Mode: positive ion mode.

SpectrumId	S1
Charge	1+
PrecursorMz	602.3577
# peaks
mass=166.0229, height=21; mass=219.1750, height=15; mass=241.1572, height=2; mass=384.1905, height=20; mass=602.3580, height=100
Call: [M+Na]+ of C34H49N3O5, probably Cn1c(=O)n(Cc2cc(C(C)(C)C)c(O)c(C(C)(C)C)c2)c(=O)n(Cc2cc(C(C)(C)C)c(O)c(C(C)(C)C)c2)c1=O. (p = 0.77). Observed at 9.1 min.
Structure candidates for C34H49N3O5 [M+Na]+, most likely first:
- Cn1c(=O)n(Cc2cc(C(C)(C)C)c(O)c(C(C)(C)C)c2)c(=O)n(Cc2cc(C(C)(C)C)c(O)c(C(C)(C)C)c2)c1=O: 0.77
- something else: 0.23
Annotated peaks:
- 166.0229 C4H5N3NaO3+
- 219.1750 C15H23O+ (*Cc1cc(C(C)(C)C)c(O)c(C(C)(C)C)c1)
- 241.1572 C15H22NaO+
- 384.1905 C19H27N3NaO4+
- 602.3580 C34H49N3NaO5+ precursor

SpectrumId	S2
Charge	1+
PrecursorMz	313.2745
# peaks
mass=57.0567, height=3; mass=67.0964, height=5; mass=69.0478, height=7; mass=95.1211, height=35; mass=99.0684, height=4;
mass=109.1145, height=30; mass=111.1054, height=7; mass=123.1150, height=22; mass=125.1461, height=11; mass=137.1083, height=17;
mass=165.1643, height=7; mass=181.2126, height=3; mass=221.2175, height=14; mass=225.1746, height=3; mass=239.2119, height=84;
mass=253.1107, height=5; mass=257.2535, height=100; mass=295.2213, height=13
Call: Best ion formula, uncertain: C19H37O3+. A better scan would help confirm this. Observed at 9.6 min.

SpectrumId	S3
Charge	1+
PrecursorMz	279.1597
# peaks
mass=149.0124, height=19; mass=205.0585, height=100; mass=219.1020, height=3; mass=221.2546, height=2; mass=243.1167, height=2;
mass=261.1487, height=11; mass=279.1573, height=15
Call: Ion formula C16H23O4+; adduct and structure open. A better scan would help confirm this. Much of the strong signal is not assigned to this ion. Observed at 8.9 min.

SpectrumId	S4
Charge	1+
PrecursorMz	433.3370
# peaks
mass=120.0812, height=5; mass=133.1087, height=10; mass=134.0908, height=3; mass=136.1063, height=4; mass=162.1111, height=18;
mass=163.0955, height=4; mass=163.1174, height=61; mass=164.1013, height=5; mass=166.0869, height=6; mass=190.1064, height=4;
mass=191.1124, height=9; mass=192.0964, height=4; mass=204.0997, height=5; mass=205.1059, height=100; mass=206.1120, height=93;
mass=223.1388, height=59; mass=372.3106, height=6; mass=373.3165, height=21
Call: Mass differences fit C2H4O2 to 373.3165. Small ions: 166.0869 C9H12NO2+, 120.0812 C8H10N+. No formula scored well. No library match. Observed at 8.3 min.

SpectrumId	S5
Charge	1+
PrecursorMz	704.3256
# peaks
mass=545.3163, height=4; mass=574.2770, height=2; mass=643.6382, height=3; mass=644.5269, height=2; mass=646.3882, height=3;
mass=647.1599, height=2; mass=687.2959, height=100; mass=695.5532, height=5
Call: Ranked ion formulas (unconfirmed): C40H46F3N3O3P+ 0.51. The first would be C40H45F3N3O3P as [M+H]+. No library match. Observed at 9.3 min.

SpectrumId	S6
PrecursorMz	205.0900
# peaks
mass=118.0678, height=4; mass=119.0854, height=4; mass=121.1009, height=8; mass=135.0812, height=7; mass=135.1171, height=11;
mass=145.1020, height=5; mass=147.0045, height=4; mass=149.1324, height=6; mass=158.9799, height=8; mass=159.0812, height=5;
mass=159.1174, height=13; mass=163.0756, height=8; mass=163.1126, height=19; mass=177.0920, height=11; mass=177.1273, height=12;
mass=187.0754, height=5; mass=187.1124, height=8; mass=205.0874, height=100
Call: No formula scored well. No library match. Observed at 9.0 min.

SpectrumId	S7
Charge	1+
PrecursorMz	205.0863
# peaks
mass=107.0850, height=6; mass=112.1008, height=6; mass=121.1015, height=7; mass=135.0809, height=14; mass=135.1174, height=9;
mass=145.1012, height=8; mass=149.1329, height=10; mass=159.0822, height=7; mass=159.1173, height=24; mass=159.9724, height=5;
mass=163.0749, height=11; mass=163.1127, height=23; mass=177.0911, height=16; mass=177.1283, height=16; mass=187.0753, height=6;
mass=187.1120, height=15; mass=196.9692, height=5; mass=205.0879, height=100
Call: Best ion formula, uncertain: C12H13O3+. A better scan would help confirm this. Observed at 8.7 min.

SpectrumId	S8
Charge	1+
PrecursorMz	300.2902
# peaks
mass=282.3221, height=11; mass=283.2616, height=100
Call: Ion formula C18H38NO2+; adduct and structure open. Observed at 8.8 min.

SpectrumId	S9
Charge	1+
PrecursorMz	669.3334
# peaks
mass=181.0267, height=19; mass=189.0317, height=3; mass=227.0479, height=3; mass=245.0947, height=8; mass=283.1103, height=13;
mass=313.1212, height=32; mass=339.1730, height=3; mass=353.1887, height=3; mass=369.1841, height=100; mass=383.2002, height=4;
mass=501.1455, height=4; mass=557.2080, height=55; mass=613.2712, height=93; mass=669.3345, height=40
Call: Mass differences fit C4H8 to 613.2712. Ranked ion formulas (unconfirmed): C34H55O9P2+ 0.18. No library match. Observed at 8.7 min.

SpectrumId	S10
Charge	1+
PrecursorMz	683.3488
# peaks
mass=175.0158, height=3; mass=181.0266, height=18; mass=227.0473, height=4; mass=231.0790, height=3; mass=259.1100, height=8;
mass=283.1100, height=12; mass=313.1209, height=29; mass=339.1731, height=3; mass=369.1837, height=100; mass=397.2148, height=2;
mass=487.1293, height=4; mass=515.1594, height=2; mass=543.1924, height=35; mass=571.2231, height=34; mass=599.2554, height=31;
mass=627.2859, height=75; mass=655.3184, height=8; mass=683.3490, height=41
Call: Best ion formula, uncertain: C35H57O9P2+. Another ion of the same compound would help confirm this. (p = 0.68). Observed at 9.3 min.
Annotated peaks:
- 181.0266 C5H10O5P+
- 259.1100 C12H20O4P+
- 283.1100 C14H20O4P+
- 313.1209 C15H22O5P+
- 369.1837 C19H30O5P+
- 543.1924 C25H37O9P2+
- 571.2231 C27H41O9P2+
- 599.2554 C29H45O9P2+ (loss of C6H12)
- 627.2859 C31H49O9P2+ (loss of C4H8)
- 655.3184 C33H53O9P2+ (loss of C2H4)
- 683.3490 C35H57O9P2+ precursor

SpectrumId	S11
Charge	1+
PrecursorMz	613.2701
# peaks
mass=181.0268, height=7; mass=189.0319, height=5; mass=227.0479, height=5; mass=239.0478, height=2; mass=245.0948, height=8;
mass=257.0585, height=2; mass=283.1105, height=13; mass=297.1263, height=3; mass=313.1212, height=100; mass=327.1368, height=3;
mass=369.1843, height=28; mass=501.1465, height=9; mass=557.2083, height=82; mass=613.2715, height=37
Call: Mass differences fit C4H8 to 557.2083. Ranked ion formulas (unconfirmed): C30H47O9P2+ 0.32. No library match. Observed at 8.7 min.

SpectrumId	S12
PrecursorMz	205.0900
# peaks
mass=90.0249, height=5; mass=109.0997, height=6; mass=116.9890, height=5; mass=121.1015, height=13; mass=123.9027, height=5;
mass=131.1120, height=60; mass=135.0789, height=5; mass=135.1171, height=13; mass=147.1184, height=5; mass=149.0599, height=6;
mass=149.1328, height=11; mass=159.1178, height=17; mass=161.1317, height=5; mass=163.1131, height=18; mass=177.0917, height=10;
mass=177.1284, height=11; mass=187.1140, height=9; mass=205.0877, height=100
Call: No formula scored well. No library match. Observed at 7.7 min.

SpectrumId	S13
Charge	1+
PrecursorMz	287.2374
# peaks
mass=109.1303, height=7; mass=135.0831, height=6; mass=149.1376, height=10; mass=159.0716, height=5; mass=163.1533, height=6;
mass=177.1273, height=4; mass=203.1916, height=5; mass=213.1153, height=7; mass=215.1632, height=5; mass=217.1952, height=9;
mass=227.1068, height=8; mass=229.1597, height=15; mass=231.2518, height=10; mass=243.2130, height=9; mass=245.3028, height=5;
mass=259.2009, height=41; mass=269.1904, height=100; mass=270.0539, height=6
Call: Ion formula C20H31O+; adduct and structure open. A better scan would help confirm this. Observed at 8.9 min.

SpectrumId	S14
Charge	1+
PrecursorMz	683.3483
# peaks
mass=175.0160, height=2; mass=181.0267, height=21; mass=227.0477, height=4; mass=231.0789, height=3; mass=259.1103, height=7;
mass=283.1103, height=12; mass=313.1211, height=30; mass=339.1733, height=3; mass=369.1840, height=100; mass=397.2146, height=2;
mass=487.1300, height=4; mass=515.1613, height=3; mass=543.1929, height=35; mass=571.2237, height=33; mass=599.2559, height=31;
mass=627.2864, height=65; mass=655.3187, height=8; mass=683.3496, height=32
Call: Best ion formula, uncertain: C35H57O9P2+. Another ion of the same compound would help confirm this. (p = 0.73). Observed at 8.5 min.
Annotated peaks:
- 181.0267 C5H10O5P+
- 259.1103 C12H20O4P+
- 283.1103 C14H20O4P+
- 313.1211 C15H22O5P+
- 369.1840 C19H30O5P+
- 487.1300 C21H29O9P2+
- 543.1929 C25H37O9P2+
- 571.2237 C27H41O9P2+
- 599.2559 C29H45O9P2+ (loss of C6H12)
- 627.2864 C31H49O9P2+ (loss of C4H8)
- 655.3187 C33H53O9P2+ (loss of C2H4)
- 683.3496 C35H57O9P2+ precursor

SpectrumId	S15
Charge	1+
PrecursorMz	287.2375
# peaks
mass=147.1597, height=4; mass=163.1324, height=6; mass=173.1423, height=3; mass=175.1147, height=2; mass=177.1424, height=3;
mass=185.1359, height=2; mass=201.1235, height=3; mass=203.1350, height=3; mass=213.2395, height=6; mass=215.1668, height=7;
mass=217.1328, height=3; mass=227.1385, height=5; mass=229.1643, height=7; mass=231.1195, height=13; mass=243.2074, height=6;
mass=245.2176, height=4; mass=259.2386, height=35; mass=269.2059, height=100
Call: Best ion formula, uncertain: C20H31O+. A better scan would help confirm this. Much of the strong signal is not assigned to this ion. Observed at 7.6 min.

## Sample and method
Species: Homo sapiens
Acquired on: LTQ Velos ETD
Method: lipidomics LC-MS/MS positive mode
Clinical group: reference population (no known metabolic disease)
Material: cerebrospinal fluid
Project: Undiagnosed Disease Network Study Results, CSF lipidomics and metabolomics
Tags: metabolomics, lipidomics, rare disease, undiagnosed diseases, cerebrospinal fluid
